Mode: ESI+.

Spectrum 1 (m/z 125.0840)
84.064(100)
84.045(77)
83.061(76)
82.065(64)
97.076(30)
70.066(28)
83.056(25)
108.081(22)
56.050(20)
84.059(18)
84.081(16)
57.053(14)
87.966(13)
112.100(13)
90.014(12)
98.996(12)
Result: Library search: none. Formula: undetermined. By mass alone: 97.076 C5H9N2+, 84.045 C4H6NO+, 83.061 C4H7N2+, 82.065 C5H8N+, 70.066 C4H8N+. Commonly read as 84.045 (glutamate or glutamine fragment), 70.066 (proline immonium), though other structures fit. Elutes at 21.5 min.

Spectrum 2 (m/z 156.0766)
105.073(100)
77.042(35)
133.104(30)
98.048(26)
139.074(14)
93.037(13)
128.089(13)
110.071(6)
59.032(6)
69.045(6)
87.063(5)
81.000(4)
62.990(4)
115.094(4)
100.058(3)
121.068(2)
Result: Best ion formula, uncertain: C6H10N3O2+. This scan alone may not settle the call. Much of the strong signal is not assigned to this ion. Elutes at 21.4 min.

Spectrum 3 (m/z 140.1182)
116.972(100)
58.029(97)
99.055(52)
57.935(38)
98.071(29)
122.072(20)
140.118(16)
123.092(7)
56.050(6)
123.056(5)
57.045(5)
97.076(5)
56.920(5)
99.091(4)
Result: Best ion formula, uncertain: C7H14N3+. Another ion of the same compound would help confirm this. Much of the strong signal is not assigned to this ion. Elutes at 21.4 min.

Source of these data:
Organism: Camellia sinensis
Acquired on: Thermo Q-Exactive Focus
Preparation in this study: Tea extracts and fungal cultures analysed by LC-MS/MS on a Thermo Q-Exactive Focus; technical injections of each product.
Sample: factory: Hunan Yiyang Tea Factory Co. Ltd; treatment: Fuzhuan brick tea; time: 1 years storage; material: dark tea leaves
Data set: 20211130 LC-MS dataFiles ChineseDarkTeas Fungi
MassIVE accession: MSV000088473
